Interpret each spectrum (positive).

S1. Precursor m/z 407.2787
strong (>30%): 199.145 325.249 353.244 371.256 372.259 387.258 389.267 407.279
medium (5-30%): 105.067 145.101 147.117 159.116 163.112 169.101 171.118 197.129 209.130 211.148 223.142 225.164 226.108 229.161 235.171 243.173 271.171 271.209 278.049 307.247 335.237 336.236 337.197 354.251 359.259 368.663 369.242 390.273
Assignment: The ion is C24H39O5+. This scan alone may not settle the call. Elutes at 4.8 min.

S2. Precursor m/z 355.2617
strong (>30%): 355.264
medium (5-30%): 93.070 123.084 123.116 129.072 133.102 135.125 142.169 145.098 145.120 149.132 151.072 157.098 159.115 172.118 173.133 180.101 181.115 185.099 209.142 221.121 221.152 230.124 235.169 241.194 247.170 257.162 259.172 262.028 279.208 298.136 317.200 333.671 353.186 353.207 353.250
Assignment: Tentative composition C24H35O2+. This scan alone may not settle the call. Elutes at 4.8 min.

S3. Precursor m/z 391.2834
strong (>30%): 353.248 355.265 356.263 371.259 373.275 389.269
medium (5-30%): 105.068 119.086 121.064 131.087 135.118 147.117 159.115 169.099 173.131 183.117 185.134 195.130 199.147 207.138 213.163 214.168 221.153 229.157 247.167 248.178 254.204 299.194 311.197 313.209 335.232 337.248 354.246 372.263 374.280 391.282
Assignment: The ion is C24H39O4+. Elutes at 4.8 min.

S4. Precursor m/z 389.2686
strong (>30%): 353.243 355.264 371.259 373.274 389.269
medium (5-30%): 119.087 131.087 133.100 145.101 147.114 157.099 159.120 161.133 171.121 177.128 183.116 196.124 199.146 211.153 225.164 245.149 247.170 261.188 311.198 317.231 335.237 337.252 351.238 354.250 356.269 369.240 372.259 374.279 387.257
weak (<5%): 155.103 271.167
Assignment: The ion is C24H37O4+. This scan alone may not settle the call. Elutes at 4.8 min.

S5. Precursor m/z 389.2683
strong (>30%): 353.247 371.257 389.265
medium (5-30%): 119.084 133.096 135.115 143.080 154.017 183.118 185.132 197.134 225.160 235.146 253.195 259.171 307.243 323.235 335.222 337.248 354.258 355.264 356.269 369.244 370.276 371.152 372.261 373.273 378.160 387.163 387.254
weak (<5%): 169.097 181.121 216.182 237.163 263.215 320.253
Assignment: Neutral losses: 2 H2O to 353.247. Small ions: 133.096 C5H13N2O2+. Formula: undetermined. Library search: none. Elutes at 4.8 min.

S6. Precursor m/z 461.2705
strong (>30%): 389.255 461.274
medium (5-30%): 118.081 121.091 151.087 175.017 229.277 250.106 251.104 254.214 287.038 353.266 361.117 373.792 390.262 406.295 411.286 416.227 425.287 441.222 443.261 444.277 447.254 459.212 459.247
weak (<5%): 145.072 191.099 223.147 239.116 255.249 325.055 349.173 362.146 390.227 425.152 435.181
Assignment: Neutral losses: H2O to 443.261. Small ions: 151.087 C8H11N2O+. Formula: undetermined. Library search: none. Elutes at 4.8 min.

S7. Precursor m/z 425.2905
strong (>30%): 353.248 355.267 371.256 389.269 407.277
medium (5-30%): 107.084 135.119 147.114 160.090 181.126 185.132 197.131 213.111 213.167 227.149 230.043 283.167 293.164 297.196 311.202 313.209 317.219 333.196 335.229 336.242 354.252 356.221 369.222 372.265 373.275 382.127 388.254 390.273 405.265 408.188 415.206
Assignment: C24H41O6+; most likely C24H40O6 as [M+H]+. No structure assigned. Class: Steroids and steroid derivatives. Elutes at 4.8 min.
Annotated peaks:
  407.277 = C24H39O5+ loss of H2O
  389.269 = C24H37O4+ loss of 2 H2O
  372.265 = C24H36O3+•
  371.256 = C24H35O3+ loss of 3 H2O
  356.221 = C19H32O6+•
  353.248 = C24H33O2+ loss of H8O4
  311.202 = C21H27O2+ loss of C3H14O4
  197.131 = C15H17+
  185.132 = C14H17+

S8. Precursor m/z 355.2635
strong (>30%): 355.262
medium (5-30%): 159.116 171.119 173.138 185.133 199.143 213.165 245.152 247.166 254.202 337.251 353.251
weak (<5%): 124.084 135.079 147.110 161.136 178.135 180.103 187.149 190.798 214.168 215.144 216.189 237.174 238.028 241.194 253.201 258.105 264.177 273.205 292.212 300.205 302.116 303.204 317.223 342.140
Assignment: The ion is C24H35O2+. This scan alone may not settle the call. Elutes at 4.8 min.

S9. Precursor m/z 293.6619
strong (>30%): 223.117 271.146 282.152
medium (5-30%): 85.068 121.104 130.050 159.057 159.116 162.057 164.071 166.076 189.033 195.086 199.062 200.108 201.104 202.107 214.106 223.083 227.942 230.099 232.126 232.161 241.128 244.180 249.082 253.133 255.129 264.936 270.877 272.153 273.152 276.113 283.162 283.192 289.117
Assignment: Formula: undetermined. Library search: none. Elutes at 4.9 min.

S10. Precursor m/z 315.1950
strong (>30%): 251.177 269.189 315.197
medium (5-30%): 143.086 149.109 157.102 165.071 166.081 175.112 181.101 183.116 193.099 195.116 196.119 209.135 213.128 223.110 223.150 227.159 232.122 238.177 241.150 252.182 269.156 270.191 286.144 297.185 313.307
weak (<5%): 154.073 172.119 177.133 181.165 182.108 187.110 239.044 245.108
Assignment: C20H27O3+; most likely C20H26O3 as [M+H]+. No structure assigned. Elutes at 4.9 min.

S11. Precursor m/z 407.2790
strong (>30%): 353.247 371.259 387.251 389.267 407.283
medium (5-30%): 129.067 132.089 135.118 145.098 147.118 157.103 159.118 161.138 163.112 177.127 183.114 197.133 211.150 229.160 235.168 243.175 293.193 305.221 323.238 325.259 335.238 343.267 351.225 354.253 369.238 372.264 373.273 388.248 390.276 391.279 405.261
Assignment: Neutral losses: 2 H2O to 371.259, 3 H2O to 353.247. Tentative formulas, best first: C24H39O5+ (55% of fragment height). If C24H39O5+: fragment formulas: 389.267 C24H37O4+, 371.259 C24H35O3+, 353.247 C24H33O2+, 335.238 C24H31O+, 323.238 C23H31O+, 243.175 C17H23O+, 229.160 C16H21O+, 197.133 C15H17+, 177.127 C12H17O+, 163.112 C11H15O+, 159.118 C12H15+. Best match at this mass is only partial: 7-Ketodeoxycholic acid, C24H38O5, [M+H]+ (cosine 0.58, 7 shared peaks). Elutes at 4.8 min.

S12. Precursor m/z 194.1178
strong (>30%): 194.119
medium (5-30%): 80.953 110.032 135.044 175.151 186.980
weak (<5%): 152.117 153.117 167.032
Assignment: Tentative composition C11H16NO2+. Elutes at 4.8 min.

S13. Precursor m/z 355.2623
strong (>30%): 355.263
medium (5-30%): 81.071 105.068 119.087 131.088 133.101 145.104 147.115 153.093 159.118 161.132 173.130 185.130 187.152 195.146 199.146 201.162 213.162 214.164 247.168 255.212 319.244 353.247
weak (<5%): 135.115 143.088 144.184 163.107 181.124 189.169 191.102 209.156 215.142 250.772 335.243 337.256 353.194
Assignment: The ion is C24H35O2+. Elutes at 4.8 min.

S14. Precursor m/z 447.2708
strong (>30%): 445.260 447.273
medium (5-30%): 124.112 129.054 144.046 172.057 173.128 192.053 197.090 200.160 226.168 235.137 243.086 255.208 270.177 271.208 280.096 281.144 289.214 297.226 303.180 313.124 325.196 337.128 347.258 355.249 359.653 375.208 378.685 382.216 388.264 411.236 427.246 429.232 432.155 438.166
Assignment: Tentative composition C24H40NaO6+. This scan alone may not settle the call. Elutes at 4.7 min.

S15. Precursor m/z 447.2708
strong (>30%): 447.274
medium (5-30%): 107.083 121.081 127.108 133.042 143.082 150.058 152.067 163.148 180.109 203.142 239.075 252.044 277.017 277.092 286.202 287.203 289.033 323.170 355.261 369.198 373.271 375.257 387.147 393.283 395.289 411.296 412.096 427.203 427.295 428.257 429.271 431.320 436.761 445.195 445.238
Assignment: Tentative composition C24H40NaO6+. This scan alone may not settle the call. Elutes at 4.8 min.

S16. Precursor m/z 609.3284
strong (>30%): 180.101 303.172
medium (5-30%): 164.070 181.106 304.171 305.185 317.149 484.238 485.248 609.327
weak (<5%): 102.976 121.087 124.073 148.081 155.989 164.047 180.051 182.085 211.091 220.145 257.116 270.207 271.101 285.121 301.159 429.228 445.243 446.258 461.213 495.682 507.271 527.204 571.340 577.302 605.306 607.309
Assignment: C33H45N4O7+; most likely C33H44N4O7 as [M+H]+. No structure assigned. Class: Tetrapyrroles and derivatives. Elutes at 4.8 min.
Structure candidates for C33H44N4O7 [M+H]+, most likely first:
  30% CCC1=C(C)C(Cc2[nH]c(Cc3[nH]c(CC4NC(=O)C(C)=C4CCO)c(C)c3CCC(=O)O)c(CCC(=O)O)c2C)NC1=O
  4% CC=C1C(=O)NC(Cc2[nH]c(Cc3[nH]c(=CC4NC(=O)C(C)C4CC)c(=CO)c3CCC(=O)O)c(CCC(=O)O)c2C)C1C
  4% CCC1C(=O)NC(Cc2[nH]c(Cc3[nH]c(C=C4NC(=O)C(C)C4CC)c(C)c3CCC(=O)O)c(CCC(=O)O)c2C)C1=CO
  62% not listed
Annotated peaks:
  609.327 = precursor
  484.238 = C30H32N2O4+•
  317.149 = C17H21N2O4+
  305.185 = C17H25N2O3+
  304.171 = C21H22NO+
  303.172 = C17H23N2O3+
  220.145 = C12H18N3O+
  180.101 = C8H12N4O+•
  164.070 = C9H10NO2+

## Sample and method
Organism: Mus musculus
Acquired on: maXis
Preparation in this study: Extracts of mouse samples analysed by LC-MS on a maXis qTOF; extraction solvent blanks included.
Genotype: wild type
Model: MUP-uPA
Title: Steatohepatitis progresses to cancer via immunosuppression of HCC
Tags: HCC, NAFLD, NASH
MassIVE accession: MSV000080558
